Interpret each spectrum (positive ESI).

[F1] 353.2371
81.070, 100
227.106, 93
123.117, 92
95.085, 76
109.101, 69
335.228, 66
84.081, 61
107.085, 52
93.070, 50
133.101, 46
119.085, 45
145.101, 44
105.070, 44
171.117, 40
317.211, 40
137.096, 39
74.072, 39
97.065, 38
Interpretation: Fragments with one fitting formula: 133.101 C10H13+, 123.117 C9H15+, 109.101 C8H13+, 107.085 C8H11+, 95.085 C7H11+, 93.070 C7H9+, 84.081 C5H10N+, 81.070 C6H9+. No formula scored well. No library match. tR 184 s.

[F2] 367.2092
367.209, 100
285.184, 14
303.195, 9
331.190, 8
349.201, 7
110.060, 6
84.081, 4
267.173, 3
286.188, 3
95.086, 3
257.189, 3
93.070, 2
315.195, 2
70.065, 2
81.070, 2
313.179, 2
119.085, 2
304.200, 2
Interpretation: Mass differences fit 3 H2O to 313.179, CH2O2 + H2O to 303.195. Fragments with one fitting formula: 119.085 C9H11+, 110.060 C6H8NO+, 95.086 C7H11+, 93.070 C7H9+, 84.081 C5H10N+, 81.070 C6H9+, 70.065 C4H8N+. No formula scored well. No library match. tR 178 s.

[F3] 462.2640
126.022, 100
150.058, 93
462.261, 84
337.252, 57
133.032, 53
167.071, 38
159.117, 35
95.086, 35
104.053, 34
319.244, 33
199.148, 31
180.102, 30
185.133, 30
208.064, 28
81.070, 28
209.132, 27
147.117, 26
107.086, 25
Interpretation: Fragments with one fitting formula: 159.117 C12H15+, 147.117 C11H15+, 107.086 C8H11+, 95.086 C7H11+, 81.070 C6H9+. No formula scored well. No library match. tR 191 s.

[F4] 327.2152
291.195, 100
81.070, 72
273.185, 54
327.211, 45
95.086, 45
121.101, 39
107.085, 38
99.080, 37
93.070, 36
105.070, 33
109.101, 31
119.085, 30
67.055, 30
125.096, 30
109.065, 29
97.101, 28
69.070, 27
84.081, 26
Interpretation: Mass differences fit 2 H2O to 291.195, 3 H2O to 273.185. Fragments with one fitting formula: 119.085 C9H11+, 109.101 C8H13+, 107.085 C8H11+, 105.070 C8H9+, 99.080 C6H11O+, 95.086 C7H11+, 93.070 C7H9+, 81.070 C6H9+. No formula scored well. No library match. tR 183 s.

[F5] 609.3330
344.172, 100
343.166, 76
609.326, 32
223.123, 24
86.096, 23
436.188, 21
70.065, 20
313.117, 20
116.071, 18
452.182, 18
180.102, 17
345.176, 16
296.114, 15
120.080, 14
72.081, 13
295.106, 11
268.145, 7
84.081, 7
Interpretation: Fragments with one fitting formula: 120.080 C8H10N+, 116.071 C5H10NO2+, 86.096 C5H12N+, 84.081 C5H10N+, 72.081 C4H10N+, 70.065 C4H8N+. No formula scored well. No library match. tR 177 s.

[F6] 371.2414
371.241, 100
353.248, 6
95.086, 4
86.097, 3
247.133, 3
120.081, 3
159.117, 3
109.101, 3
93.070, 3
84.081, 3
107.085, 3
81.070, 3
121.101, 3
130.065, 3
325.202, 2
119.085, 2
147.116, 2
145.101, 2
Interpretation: Fragments with one fitting formula: 159.117 C12H15+, 120.081 C8H10N+, 109.101 C8H13+, 107.085 C8H11+, 95.086 C7H11+, 93.070 C7H9+, 86.097 C5H12N+, 84.081 C5H10N+. No formula scored well. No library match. tR 184 s.

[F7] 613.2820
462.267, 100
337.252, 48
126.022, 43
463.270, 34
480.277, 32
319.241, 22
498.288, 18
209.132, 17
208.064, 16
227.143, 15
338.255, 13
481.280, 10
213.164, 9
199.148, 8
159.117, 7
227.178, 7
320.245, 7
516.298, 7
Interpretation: Tentatively 3-Sulfocholyltaurine, CC(CCC(=O)NCCS(=O)(=O)O)C1CCC2C3C(O)CC4CC(OS(=O)(=O)O)CCC4(C)C3CC(O)C12C or a related isomer (C26H45NO10S2, [M+NH4]+). Class: Steroids and steroid derivatives. (p = 0.52). tR 188 s.
Ranked candidates for C26H45NO10S2 [M+NH4]+: 3-Sulfocholyltaurine, CC(CCC(=O)NCCS(=O)(=O)O)C1CCC2C3C(O)CC4CC(OS(=O)(=O)O)CCC4(C)C3CC(O)C12C (0.28) | CC(CCC(=O)NCCS(=O)(=O)O)C1CCC2C3C(OS(=O)(=O)O)CC4CC(O)CCC4(C)C3CC(O)C12C (0.14) | CC(CCC(=O)NCCS(=O)(=O)O)C1CCC2C3C(O)CC4CC(O)CCC4(C)C3CC(OS(=O)(=O)O)C12C (in silico) (0.03) | something else (0.55)

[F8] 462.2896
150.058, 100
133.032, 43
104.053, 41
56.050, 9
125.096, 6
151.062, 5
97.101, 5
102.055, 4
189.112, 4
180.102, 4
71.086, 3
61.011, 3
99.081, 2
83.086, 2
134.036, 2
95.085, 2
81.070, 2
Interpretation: Ion formula probably C23H44NO6S+. (p = 0.72). tR 179 s.

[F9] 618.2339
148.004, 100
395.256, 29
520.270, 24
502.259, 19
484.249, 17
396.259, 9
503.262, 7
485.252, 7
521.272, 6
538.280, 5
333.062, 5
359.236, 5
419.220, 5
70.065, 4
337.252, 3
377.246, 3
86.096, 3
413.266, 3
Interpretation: Tentatively 3-Sulfocholyltaurine, CC(CCC(=O)NCCS(=O)(=O)O)C1CCC2C3C(O)CC4CC(OS(=O)(=O)O)CCC4(C)C3CC(O)C12C or a related isomer (C26H45NO10S2, [M+Na]+). Class: Steroids and steroid derivatives. (p = 0.52). tR 189 s.
Ranked candidates for C26H45NO10S2 [M+Na]+: 3-Sulfocholyltaurine, CC(CCC(=O)NCCS(=O)(=O)O)C1CCC2C3C(O)CC4CC(OS(=O)(=O)O)CCC4(C)C3CC(O)C12C (0.14) | CC(CCC(=O)NCCS(=O)(=O)O)C1CCC2C3C(OS(=O)(=O)O)CC4CC(O)CCC4(C)C3CC(O)C12C (0.09) | CC(CCC(=O)NCCS(=O)(=O)O)C1CCC2C3C(OS(=O)(=O)O)C(O)C4CC(O)CCC4(C)C3CCC12C (0.07) | something else (0.70)

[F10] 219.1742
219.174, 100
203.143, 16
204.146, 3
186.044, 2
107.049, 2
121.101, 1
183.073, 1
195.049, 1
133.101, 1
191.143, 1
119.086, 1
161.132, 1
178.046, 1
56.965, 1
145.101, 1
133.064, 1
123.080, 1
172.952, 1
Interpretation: Ion formula probably C15H23O+. (p = 0.74). tR 185 s.
Ranked candidates for C15H22O [M+H]+: 3,5-Di-tert-butylbenzaldehyde, CC(C)(C)c1cc(C=O)cc(C(C)(C)C)c1 (0.38) | something else (0.62)

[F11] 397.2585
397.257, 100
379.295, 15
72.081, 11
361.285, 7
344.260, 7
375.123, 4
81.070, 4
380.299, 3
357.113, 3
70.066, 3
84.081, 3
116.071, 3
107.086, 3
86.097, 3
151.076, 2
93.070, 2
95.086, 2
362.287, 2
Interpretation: Fragments with one fitting formula: 116.071 C5H10NO2+, 107.086 C8H11+, 93.070 C7H9+, 86.097 C5H12N+, 84.081 C5H10N+, 81.070 C6H9+, 72.081 C4H10N+, 70.066 C4H8N+. No formula scored well. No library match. tR 181 s.

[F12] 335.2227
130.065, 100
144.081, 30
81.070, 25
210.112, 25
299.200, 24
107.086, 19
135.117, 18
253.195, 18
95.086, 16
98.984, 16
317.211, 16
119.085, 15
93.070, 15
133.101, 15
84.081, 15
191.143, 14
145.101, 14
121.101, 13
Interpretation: Mass differences fit H2O to 317.211. Fragments with one fitting formula: 144.081 C10H10N+, 135.117 C10H15+, 130.065 C9H8N+, 119.085 C9H11+, 107.086 C8H11+, 95.086 C7H11+, 93.070 C7H9+, 81.070 C6H9+. Candidate ion formulas, none certain: C21H27N4+ (80% of fragment height). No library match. tR 178 s.

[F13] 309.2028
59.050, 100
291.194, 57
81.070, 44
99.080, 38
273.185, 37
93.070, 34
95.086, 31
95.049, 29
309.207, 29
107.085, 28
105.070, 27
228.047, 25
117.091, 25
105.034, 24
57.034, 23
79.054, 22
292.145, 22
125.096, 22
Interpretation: Fragments with one fitting formula: 107.085 C8H11+, 105.070 C8H9+, 99.080 C6H11O+, 95.086 C7H11+, 95.049 C6H7O+, 93.070 C7H9+, 81.070 C6H9+, 59.050 C3H7O+. No formula scored well. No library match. tR 178 s.

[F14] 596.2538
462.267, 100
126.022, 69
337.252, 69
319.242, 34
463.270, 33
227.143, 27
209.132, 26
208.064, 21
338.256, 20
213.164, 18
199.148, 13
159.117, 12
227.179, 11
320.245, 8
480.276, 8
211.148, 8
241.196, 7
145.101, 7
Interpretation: Fragment formulas: 337.252 C24H33O+, 319.242 C24H31+, 126.022 C2H8NO3S+. The ion is C26H46NO10S2+. Class: Steroids and steroid derivatives. (p = 0.97). tR 189 s.

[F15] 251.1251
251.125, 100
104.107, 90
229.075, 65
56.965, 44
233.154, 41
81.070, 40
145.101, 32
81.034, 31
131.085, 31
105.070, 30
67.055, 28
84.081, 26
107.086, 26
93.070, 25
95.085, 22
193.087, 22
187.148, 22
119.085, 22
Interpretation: Fragments with one fitting formula: 107.086 C8H11+, 104.107 C5H14NO+, 95.085 C7H11+, 93.070 C7H9+, 84.081 C5H10N+, 81.070 C6H9+, 81.034 C5H5O+, 67.055 C5H7+. No formula scored well. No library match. tR 177 s.

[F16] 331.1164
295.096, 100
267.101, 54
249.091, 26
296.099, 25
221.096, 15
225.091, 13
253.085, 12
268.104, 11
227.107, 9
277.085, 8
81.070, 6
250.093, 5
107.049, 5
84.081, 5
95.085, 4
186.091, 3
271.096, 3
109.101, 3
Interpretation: Mass differences fit 2 H2O to 295.096, CH2O2 + H2O to 267.101. Likely formula C18H18O6 ([M+H]+, ion C18H19O6+). (p = 0.89). tR 176 s.
Ranked candidates for C18H18O6 [M+H]+: O=C(O)CCc1ccc(O)c(-c2cc(CCC(=O)O)ccc2O)c1 (0.26) | O=C(O)CCc1ccc(Oc2cc(CCC(=O)O)ccc2O)cc1 (0.08) | something else (0.66)

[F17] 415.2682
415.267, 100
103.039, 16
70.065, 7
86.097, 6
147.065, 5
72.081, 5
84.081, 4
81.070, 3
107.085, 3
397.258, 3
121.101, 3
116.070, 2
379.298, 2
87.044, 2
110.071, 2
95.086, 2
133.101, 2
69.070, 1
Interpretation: Mass differences fit H2O to 397.258. Fragments with one fitting formula: 116.070 C5H10NO2+, 107.085 C8H11+, 103.039 C4H7O3+, 86.097 C5H12N+, 84.081 C5H10N+, 81.070 C6H9+, 72.081 C4H10N+, 70.065 C4H8N+. No formula scored well. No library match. tR 179 s.

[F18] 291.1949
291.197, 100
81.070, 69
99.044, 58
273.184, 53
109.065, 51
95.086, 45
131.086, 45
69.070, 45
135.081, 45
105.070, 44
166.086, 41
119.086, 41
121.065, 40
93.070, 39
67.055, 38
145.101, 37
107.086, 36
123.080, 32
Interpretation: Mass differences fit H2O to 273.184. Fragments with one fitting formula: 135.081 C9H11O+, 131.086 C10H11+, 109.065 C7H9O+, 105.070 C8H9+, 99.044 C5H7O2+, 95.086 C7H11+, 81.070 C6H9+, 69.070 C5H9+. No formula scored well. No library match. tR 179 s.

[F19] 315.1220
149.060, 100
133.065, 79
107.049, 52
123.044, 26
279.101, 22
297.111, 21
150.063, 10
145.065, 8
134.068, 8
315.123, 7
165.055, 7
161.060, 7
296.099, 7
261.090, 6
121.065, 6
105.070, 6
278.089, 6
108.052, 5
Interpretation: Mass differences fit H2O to 297.111, 2 H2O to 279.101. Fragments: 149.060 C9H9O2+, 133.065 C9H9O+, 107.049 C7H7O+. Likely formula C18H18O5 ([M+H]+, ion C18H19O5+). Class: Furanoid lignans. (p = 0.96). tR 185 s.
Ranked candidates for C18H18O5 [M+H]+: 4-Hydroxyenterolactone, O=C1OCC(Cc2cccc(O)c2)C1Cc1ccc(O)c(O)c1 (0.23) | 4'-Hydroxyenterolactone, O=C1OCC(Cc2ccc(O)c(O)c2)C1Cc1cccc(O)c1 (0.20) | 5-Hydroxyenterolactone, O=C1OCC(Cc2cccc(O)c2)C1Cc1cc(O)cc(O)c1 (0.06) | 2'-Hydroxyenterolactone, O=C1OCC(Cc2cccc(O)c2O)C1Cc1cccc(O)c1 (0.05) | something else (0.46)

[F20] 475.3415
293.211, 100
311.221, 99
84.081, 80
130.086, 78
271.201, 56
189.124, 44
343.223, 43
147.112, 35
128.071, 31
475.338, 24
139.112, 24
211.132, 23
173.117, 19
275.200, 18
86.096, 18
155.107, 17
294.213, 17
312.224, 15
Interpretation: Fragments with one fitting formula: 173.117 C9H17O3+, 155.107 C9H15O2+, 147.112 C6H15N2O2+, 130.086 C6H12NO2+, 128.071 C6H10NO2+, 86.096 C5H12N+, 84.081 C5H10N+. No formula scored well. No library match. tR 182 s.

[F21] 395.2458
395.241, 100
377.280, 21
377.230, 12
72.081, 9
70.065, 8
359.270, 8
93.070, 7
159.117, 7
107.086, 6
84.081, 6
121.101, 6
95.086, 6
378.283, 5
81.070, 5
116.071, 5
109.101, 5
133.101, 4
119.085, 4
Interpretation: Mass differences fit HCl to 359.270. Fragments with one fitting formula: 159.117 C12H15+, 107.086 C8H11+, 95.086 C7H11+, 93.070 C7H9+, 84.081 C5H10N+, 81.070 C6H9+, 72.081 C4H10N+, 70.065 C4H8N+. No formula scored well. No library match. tR 184 s.

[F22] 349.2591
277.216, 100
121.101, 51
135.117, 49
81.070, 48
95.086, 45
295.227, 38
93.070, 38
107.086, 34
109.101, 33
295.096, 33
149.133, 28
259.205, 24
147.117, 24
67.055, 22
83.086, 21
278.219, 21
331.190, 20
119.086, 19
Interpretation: Mass differences fit 3 H2O to 295.227. Fragments with one fitting formula: 149.133 C11H17+, 147.117 C11H15+, 135.117 C10H15+, 109.101 C8H13+, 107.086 C8H11+, 95.086 C7H11+, 93.070 C7H9+, 81.070 C6H9+. Candidate ion formulas, none certain: C18H37O6+ (87% of fragment height). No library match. tR 180 s.

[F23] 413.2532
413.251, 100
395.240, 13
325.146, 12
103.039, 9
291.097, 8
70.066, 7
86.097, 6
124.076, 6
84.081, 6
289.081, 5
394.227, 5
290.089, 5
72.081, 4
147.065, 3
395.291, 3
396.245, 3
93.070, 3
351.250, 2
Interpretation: Fragments with one fitting formula: 124.076 C7H10NO+, 103.039 C4H7O3+, 93.070 C7H9+, 86.097 C5H12N+, 84.081 C5H10N+, 72.081 C4H10N+, 70.066 C4H8N+. No formula scored well. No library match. tR 180 s.

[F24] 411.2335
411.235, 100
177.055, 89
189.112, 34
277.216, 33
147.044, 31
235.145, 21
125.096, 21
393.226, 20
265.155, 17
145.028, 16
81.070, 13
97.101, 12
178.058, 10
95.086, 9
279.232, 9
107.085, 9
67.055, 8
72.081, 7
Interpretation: Ion formula probably C20H36NaO7+. A better scan would help confirm this. (p = 0.60). tR 191 s.

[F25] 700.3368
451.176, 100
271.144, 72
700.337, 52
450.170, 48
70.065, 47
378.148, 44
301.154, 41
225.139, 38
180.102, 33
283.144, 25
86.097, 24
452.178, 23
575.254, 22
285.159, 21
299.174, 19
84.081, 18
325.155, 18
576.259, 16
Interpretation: Fragments with one fitting formula: 86.097 C5H12N+, 84.081 C5H10N+, 70.065 C4H8N+. No formula scored well. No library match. tR 192 s.

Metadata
Species: Mus musculus
Instrument: Q Exactive
Study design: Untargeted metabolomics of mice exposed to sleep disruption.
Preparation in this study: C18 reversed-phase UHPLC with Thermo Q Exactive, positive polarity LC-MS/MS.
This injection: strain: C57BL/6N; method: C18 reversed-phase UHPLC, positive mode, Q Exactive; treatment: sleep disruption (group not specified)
Title: ONR MouseStudy
Repository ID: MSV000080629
